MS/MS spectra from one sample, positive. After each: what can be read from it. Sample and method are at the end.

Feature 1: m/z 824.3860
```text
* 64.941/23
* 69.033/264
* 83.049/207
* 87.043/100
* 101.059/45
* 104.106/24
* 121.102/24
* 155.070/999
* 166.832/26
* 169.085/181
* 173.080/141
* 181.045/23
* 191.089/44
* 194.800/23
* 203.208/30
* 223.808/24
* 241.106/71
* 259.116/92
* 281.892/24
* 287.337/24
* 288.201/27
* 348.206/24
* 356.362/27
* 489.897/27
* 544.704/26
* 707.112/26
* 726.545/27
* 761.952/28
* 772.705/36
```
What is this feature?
Likely formula C37H58O19 ([M+NH4]+, ion C37H62NO19+). Estimated probability 0.74. tR 17.2 min.
Annotated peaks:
- 69.033 = C4H5O+
- 83.049 = C5H7O+
- 87.043 = C4H7O2+
- 101.059 = C5H9O2+
- 155.070 = C8H11O3+
- 169.085 = C9H13O3+
- 173.080 = C8H13O4+
- 241.106 = C12H17O5+
- 259.116 = C12H19O6+
Structure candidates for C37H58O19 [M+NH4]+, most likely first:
- COC(=O)CC(C)OC(=O)CC(C)OC(=O)CC(C)OC(=O)CC(C)OC(=O)CC(C)OC(=O)CC(C)OC(=O)CC(C)OC(=O)CC(C)OC(=O)CC(C)O (in silico), p=10%
- not listed, p=90%

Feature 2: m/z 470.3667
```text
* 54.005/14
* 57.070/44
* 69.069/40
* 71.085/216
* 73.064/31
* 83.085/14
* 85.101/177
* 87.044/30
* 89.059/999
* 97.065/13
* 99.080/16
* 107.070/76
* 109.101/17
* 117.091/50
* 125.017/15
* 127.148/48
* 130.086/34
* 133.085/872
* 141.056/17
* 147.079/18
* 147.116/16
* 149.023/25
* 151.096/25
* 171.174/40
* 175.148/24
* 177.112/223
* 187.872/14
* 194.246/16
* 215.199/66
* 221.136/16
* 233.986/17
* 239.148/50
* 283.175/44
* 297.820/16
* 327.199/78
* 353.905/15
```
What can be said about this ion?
Tentatively CCCCCCCCCOCCOCCOCCOCCOCCOCCOCCO (C23H48O8, [M+NH4]+). Likely class: Organooxygen compounds. Estimated probability 0.60. tR 17.3 min.
Annotated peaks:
- 57.070 = C4H9+
- 71.085 = C5H11+
- 85.101 = C6H13+
- 89.059 = C4H9O2+
- 107.070 = C4H11O3+
- 117.091 = C6H13O2+
- 127.148 = C9H19+
- 133.085 = C6H13O3+
- 171.174 = C11H23O+
- 177.112 = C8H17O4+
- 215.199 = C13H27O2+
- 239.148 = C10H23O6+
- 283.175 = C12H27O7+
- 327.199 = C14H31O8+
Structure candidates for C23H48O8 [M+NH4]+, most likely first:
- CCCCCCCCCOCCOCCOCCOCCOCCOCCOCCO, p=60%
- not listed, p=40%

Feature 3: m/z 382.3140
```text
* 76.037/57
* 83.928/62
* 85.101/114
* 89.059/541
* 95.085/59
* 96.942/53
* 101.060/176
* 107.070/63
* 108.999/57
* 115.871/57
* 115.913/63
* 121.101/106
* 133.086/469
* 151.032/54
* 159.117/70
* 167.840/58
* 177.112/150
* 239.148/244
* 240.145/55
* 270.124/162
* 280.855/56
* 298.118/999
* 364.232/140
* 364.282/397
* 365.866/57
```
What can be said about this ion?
Ion formula probably C19H44NO6+. Estimated probability 0.58. tR 17.2 min.
Annotated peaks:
- 85.101 = C6H13+
- 89.059 = C4H9O2+
- 95.085 = C7H11+
- 101.060 = C5H9O2+
- 107.070 = C4H11O3+
- 121.101 = C9H13+
- 133.086 = C6H13O3+
- 159.117 = C12H15+
- 177.112 = C8H17O4+
- 239.148 = C10H23O6+
Structure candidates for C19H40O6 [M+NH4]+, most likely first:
- 3,6,9,12,15-Pentaoxatetracosan-1-ol, CCCCCCCCCOCCOCCOCCOCCOCCO, p=18%
- not listed, p=82%

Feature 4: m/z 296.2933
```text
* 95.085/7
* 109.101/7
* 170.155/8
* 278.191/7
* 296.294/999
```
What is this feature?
Ion formula probably C19H38NO+. tR 17.6 min.

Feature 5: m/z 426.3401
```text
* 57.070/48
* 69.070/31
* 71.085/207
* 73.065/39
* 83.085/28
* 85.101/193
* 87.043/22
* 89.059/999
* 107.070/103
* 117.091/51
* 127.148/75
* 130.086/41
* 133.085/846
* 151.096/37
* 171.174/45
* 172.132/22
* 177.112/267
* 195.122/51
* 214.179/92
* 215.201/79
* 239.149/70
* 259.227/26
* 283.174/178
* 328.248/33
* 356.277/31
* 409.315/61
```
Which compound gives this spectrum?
Tentatively CCCCCCCCCOCCOCCOCCOCCOCCOCCO or a related isomer (C21H44O7, [M+NH4]+). Likely class: Organooxygen compounds. Estimated probability 0.51. tR 17.2 min.
Annotated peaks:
- 57.070 = C4H9+
- 71.085 = C5H11+
- 85.101 = C6H13+
- 89.059 = C4H9O2+
- 107.070 = C4H11O3+
- 117.091 = C6H13O2+
- 127.148 = C9H19+
- 133.085 = C6H13O3+
- 171.174 = C11H23O+
- 177.112 = C8H17O4+
- 195.122 = C8H19O5+
- 214.179 = C12H24NO2+
- 215.201 = C13H27O2+
- 239.149 = C10H23O6+
- 283.174 = C12H27O7+
- 409.315 = C21H45O7+ (NH3 lost)
Structure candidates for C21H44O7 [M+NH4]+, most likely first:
- CCCCCCCCCOCCOCCOCCOCCOCCOCCO, p=37%
- CC(C)CCCCCCOCCOCCOCCOCCOCCOCCO (in silico), p=4%
- not listed, p=59%

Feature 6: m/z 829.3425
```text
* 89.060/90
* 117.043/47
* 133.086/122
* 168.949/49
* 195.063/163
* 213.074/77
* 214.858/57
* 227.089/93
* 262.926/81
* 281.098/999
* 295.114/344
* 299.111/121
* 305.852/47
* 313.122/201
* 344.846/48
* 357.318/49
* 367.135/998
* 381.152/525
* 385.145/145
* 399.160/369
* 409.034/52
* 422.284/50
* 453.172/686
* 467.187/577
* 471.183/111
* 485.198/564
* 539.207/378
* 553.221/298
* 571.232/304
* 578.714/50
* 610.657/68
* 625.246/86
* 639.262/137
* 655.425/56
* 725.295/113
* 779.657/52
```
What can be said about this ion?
Ion formula probably C37H58NaO19+. Estimated probability 0.59. tR 17.2 min.
Annotated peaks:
- 89.060 = C4H9O2+
- 133.086 = C6H13O3+
- 227.089 = C9H16NaO5+
- 281.098 = C12H18NaO6+
- 295.114 = C13H20NaO6+
- 299.111 = C14H19O7+
- 313.122 = C22H17O2+
- 367.135 = C16H24NaO8+
- 381.152 = C17H26NaO8+
- 385.145 = C16H26NaO9+
- 399.160 = C17H28NaO9+
- 453.172 = C20H30NaO10+
- 467.187 = C21H32NaO10+
- 471.183 = C20H32NaO11+
- 485.198 = C21H34NaO11+
- 539.207 = C24H36NaO12+
- 571.232 = C25H40NaO13+
- 725.295 = C33H50NaO16+

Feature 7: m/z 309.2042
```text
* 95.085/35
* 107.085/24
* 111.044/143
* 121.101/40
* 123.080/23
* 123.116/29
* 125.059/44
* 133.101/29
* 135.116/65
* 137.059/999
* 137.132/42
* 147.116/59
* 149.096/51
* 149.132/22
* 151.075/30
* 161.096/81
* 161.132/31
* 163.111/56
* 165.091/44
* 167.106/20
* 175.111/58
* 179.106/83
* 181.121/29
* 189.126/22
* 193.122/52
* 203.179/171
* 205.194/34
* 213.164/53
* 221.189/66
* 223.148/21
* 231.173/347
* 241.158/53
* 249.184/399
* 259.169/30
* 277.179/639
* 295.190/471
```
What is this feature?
Likely formula C18H28O4 ([M+H]+, ion C18H29O4+). Estimated probability 0.80. tR 17.2 min.
Annotated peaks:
- 111.044 = C6H7O2+
- 125.059 = C7H9O2+
- 135.116 = C10H15+
- 137.059 = C8H9O2+
- 137.132 = C10H17+
- 147.116 = C11H15+
- 149.096 = C10H13O+
- 161.096 = C11H13O+
- 163.111 = C11H15O+
- 165.091 = C10H13O2+
- 175.111 = C12H15O+
- 179.106 = C11H15O2+
- 193.122 = C12H17O2+
- 203.179 = C15H23+
- 213.164 = C16H21+ (C2H8O4 lost)
- 221.189 = C15H25O+ (C3H4O3 lost)
- 231.173 = C16H23O+ (C2H6O3 lost)
- 241.158 = C17H21O+ (CH8O3 lost)
- 249.184 = C16H25O2+ (C2H4O2 lost)
- 277.179 = C17H25O3+ (CH4O lost)
- 295.190 = C17H27O4+ (CH2 lost)

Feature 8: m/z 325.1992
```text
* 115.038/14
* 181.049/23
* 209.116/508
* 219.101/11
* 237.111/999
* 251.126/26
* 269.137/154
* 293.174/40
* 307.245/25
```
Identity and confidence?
Likely formula C18H28O5 ([M+H]+, ion C18H29O5+). Estimated probability 0.83. tR 17.4 min.
Annotated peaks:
- 209.116 = C12H17O3+
- 237.111 = C13H17O4+ (C5H12O lost)
- 269.137 = C14H21O5+ (C4H8 lost)
- 293.174 = C17H25O4+ (CH4O lost)

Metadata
Source given for the study: environmental samples
Acquired on: LTQ Orbitrap Elite
This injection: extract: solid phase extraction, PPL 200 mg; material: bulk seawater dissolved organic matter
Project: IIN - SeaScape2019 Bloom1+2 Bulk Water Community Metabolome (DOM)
